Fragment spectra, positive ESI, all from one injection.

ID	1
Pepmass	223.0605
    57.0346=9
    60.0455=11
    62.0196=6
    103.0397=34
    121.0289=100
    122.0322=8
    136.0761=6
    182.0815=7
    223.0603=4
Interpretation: By mass alone: 103.0397 C4H7O3+. No confident formula. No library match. Elutes at 3.3 min.

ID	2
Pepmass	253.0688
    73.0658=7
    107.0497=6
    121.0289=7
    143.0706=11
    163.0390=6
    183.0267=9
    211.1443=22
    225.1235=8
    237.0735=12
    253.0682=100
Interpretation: By mass alone: 143.0706 C7H11O3+, 107.0497 C7H7O+, 73.0658 C4H9O+. No confident formula. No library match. Elutes at 3.3 min.

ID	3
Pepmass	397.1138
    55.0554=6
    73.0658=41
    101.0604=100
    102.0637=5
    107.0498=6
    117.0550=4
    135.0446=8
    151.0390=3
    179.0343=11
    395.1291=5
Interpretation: Candidate ion formulas, none certain: C18H21O10+ 0.51; C19H17N4O6+ 0.23. If right, neutral C18H20O10, [M+H]+. Under C18H21O10+: fragment formulas: 179.0343 C9H7O4+, 135.0446 C8H7O2+, 101.0604 C5H9O2+, 73.0658 C4H9O+. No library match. Elutes at 3.3 min.

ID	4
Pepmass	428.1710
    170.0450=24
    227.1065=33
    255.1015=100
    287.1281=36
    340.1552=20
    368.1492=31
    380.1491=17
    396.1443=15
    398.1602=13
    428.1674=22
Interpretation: Candidate ion formulas, none certain: C23H26NO7+ 0.79. If right, neutral C23H25NO7, [M+H]+. Under C23H26NO7+: main product ions: 287.1281 C17H19O4+, 255.1015 C16H15O3+, 227.1065 C15H15O2+. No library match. Elutes at 3.4 min.

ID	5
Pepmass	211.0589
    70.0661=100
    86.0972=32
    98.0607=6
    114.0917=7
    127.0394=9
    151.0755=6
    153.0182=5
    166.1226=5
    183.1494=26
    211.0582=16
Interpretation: By mass alone: 127.0394 C6H7O3+. No confident formula. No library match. Elutes at 3.3 min.

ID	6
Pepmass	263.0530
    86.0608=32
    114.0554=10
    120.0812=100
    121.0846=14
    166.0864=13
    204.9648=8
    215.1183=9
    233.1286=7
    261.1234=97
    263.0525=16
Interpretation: By mass alone: 114.0554 C5H8NO2+, 86.0608 C4H8NO+. No confident formula. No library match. Elutes at 3.4 min.

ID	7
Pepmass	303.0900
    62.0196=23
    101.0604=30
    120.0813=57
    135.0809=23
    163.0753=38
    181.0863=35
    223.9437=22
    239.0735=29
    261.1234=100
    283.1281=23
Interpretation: By mass alone: 135.0809 C9H11O+, 120.0813 C8H10N+, 101.0604 C5H9O2+. No confident formula. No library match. Elutes at 3.4 min.

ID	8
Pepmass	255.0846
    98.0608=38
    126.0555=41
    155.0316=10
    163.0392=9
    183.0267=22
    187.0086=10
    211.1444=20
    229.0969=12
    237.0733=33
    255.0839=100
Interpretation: By mass alone: 126.0555 C6H8NO2+, 98.0608 C5H8NO+. No confident formula. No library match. Elutes at 3.3 min.

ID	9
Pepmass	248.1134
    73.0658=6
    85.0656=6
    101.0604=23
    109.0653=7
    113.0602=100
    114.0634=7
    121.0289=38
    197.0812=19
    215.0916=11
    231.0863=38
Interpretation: Ion formula probably C10H18NO6+. A better scan would help confirm this. Elutes at 3.3 min.

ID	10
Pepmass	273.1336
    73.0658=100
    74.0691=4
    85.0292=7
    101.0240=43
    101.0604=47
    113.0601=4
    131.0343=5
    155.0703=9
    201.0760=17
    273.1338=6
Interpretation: Candidate ion formulas, none certain: C13H21O6+ 0.80. If right, neutral C13H20O6, [M+H]+. Under C13H21O6+: fragments: 101.0604 C5H9O2+, 73.0658 C4H9O+. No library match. Elutes at 3.4 min.

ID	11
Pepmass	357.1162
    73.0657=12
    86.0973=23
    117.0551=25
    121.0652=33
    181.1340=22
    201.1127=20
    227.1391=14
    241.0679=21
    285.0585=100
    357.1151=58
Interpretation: By mass alone: 121.0652 C8H9O+, 117.0551 C5H9O3+, 86.0973 C5H12N+, 73.0657 C4H9O+. No confident formula. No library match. Elutes at 3.4 min.

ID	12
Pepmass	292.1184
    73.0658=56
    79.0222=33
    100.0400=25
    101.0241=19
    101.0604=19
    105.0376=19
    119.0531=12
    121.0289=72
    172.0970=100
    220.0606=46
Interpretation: Candidate ion formulas, none certain: C15H18NO5+ 0.70. If right, neutral C15H17NO5, [M+H]+. Under C15H18NO5+: peaks explained: 172.0970 C8H14NO3+, 121.0289 C7H5O2+, 73.0658 C4H9O+. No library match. Elutes at 3.3 min.

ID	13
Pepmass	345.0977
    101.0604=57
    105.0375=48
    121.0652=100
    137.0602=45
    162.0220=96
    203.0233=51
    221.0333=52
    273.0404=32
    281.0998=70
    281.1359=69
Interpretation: By mass alone: 121.0652 C8H9O+, 101.0604 C5H9O2+. No confident formula. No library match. Elutes at 3.4 min.

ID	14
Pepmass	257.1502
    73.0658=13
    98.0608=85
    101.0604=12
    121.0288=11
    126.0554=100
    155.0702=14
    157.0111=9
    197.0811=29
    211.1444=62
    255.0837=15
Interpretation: Neutral losses: CH2O2 to 211.1444. Peaks explained: 126.0554 C6H8NO2+, 98.0608 C5H8NO+. Likely formula C12H20N2O4 ([M+H]+, ion C12H21N2O4+). Class: Carboxylic acids and derivatives. Elutes at 3.3 min.
Chance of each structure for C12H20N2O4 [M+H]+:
- CCC(C)C(NC(=O)CN1CCCC1=O)C(=O)O 0.16
- CCC(C)C(NC(=O)C1CCCN1C=O)C(=O)O (in silico) 0.12
- other 0.72

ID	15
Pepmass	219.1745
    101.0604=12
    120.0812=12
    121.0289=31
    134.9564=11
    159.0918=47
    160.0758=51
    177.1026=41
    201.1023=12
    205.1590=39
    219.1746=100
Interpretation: No confident formula. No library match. Elutes at 3.4 min.

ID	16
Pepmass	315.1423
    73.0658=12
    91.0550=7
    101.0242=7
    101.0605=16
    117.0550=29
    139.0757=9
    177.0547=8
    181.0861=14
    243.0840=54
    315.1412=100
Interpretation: By mass alone: 117.0550 C5H9O3+, 101.0605 C5H9O2+, 101.0242 C4H5O3+, 91.0550 C7H7+, 73.0658 C4H9O+. No confident formula. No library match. Elutes at 3.3 min.

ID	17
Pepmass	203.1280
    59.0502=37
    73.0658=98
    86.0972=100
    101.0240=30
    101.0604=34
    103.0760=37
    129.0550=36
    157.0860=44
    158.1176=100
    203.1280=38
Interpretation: Neutral losses: C2H6O to 157.0860. By mass alone: 129.0550 C6H9O3+, 103.0760 C5H11O2+, 101.0604 C5H9O2+, 101.0240 C4H5O3+, 86.0972 C5H12N+, 73.0658 C4H9O+. No confident formula. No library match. Elutes at 3.4 min.

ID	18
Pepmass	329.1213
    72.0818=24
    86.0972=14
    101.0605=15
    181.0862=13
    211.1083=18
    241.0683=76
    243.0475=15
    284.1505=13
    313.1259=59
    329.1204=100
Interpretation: By mass alone: 101.0605 C5H9O2+, 86.0972 C5H12N+, 72.0818 C4H10N+. No confident formula. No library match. Elutes at 3.4 min.

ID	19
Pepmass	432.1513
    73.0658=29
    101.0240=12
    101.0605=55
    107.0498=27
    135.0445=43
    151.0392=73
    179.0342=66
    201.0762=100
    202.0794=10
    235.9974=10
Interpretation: By mass alone: 107.0498 C7H7O+, 101.0605 C5H9O2+, 101.0240 C4H5O3+, 73.0658 C4H9O+. No confident formula. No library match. Elutes at 3.3 min.

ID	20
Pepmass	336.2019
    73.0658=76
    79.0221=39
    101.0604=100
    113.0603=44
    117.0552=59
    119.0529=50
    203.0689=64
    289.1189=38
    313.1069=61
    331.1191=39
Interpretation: By mass alone: 117.0552 C5H9O3+, 113.0603 C6H9O2+, 101.0604 C5H9O2+. No confident formula. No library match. Elutes at 3.4 min.

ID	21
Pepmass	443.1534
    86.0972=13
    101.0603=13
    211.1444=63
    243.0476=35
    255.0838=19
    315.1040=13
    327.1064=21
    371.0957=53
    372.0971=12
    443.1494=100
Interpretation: By mass alone: 101.0603 C5H9O2+, 86.0972 C5H12N+. No confident formula. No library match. Elutes at 3.3 min.

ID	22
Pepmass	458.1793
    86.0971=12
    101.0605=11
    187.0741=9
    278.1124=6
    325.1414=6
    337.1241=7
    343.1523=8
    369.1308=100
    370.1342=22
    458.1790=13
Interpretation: By mass alone: 101.0605 C5H9O2+, 86.0971 C5H12N+. No confident formula. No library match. Elutes at 3.4 min.

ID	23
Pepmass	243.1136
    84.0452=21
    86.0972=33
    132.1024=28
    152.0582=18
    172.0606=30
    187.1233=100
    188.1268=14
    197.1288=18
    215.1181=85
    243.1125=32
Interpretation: By mass alone: 86.0972 C5H12N+, 84.0452 C4H6NO+. Candidate ion formulas, none certain: C14H15N2O2+ 0.19. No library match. Elutes at 3.3 min.

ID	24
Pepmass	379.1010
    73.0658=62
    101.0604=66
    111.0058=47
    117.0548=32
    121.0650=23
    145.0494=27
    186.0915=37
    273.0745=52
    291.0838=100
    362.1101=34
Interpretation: By mass alone: 117.0548 C5H9O3+, 101.0604 C5H9O2+, 73.0658 C4H9O+. No confident formula. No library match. Elutes at 3.3 min.

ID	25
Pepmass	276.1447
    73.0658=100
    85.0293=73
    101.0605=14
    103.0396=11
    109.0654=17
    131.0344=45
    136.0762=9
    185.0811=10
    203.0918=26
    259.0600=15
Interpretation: Neutral losses: C3H9NO2 to 185.0811, C8H13NO5 to 73.0658. Ion formula probably C12H22NO6+. A better scan would help confirm this. Elutes at 3.3 min.

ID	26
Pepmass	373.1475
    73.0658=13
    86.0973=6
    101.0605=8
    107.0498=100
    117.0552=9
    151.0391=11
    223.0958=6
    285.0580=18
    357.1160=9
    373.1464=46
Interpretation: By mass alone: 117.0552 C5H9O3+, 107.0498 C7H7O+, 101.0605 C5H9O2+, 86.0973 C5H12N+, 73.0658 C4H9O+. No confident formula. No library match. Elutes at 3.4 min.

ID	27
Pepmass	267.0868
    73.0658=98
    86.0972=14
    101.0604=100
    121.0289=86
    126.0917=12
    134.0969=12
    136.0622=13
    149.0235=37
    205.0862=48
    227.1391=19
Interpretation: Neutral losses: C6H10O4 to 121.0289. By mass alone: 136.0622 C5H6N5+, 101.0604 C5H9O2+, 86.0972 C5H12N+, 73.0658 C4H9O+. No confident formula. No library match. Elutes at 3.3 min.

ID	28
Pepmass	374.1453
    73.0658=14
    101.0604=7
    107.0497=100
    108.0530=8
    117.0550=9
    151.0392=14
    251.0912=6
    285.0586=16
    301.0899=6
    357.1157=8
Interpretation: Candidate ion formulas, none certain: C16H24NO9+ 0.55. If right, neutral C16H20O9, [M+NH4]+. Under C16H24NO9+: peaks explained: 151.0392 C8H7O3+, 107.0497 C7H7O+, 73.0658 C4H9O+. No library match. Elutes at 3.3 min.

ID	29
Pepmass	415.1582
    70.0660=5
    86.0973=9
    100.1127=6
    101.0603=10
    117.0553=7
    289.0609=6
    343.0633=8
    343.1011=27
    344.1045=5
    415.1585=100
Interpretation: By mass alone: 117.0553 C5H9O3+, 101.0603 C5H9O2+, 100.1127 C6H14N+, 86.0973 C5H12N+, 70.0660 C4H8N+. No confident formula. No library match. Elutes at 3.4 min.

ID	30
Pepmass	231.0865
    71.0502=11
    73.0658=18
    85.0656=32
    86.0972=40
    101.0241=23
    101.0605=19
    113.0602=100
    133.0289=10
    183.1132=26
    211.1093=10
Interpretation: By mass alone: 113.0602 C6H9O2+, 101.0605 C5H9O2+, 101.0241 C4H5O3+, 85.0656 C5H9O+, 73.0658 C4H9O+, 71.0502 C4H7O+. No confident formula. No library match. Elutes at 3.4 min.

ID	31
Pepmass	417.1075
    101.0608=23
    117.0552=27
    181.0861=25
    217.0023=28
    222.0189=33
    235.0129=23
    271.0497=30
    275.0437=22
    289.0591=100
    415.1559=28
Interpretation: Neutral losses: C6H10O4 to 271.0497. By mass alone: 117.0552 C5H9O3+, 101.0608 C5H9O2+. Candidate ion formulas, none certain: C23H17N2O6+ 0.42; C15H21N4O8S+ 0.32. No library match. Elutes at 3.3 min.

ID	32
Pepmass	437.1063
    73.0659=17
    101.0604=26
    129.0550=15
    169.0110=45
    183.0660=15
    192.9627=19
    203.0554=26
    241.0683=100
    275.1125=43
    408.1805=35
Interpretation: By mass alone: 129.0550 C6H9O3+, 101.0604 C5H9O2+. No confident formula. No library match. Elutes at 3.3 min.

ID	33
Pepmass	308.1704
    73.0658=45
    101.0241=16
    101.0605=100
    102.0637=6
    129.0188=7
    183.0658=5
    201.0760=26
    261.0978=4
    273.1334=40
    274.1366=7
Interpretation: Neutral losses: H2O + NH3 to 273.1334. Peaks explained: 273.1334 C13H21O6+, 101.0605 C5H9O2+, 73.0658 C4H9O+. Ion formula probably C13H26NO7+. Elutes at 3.5 min.

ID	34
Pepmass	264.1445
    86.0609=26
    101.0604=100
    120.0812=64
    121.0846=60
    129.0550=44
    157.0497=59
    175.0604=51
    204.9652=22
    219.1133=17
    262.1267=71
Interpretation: By mass alone: 129.0550 C6H9O3+, 101.0604 C5H9O2+, 86.0609 C4H8NO+. No confident formula. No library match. Elutes at 3.3 min.

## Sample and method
Organism: Fusarium fujikuroi
Mass spectrometer: Q Exactive
This injection: treatment: unconditioned medium control; material: culture extract; medium: low-nitrogen ICI medium (6 mM NH4NO3)
Dataset: Fusarium
Accession: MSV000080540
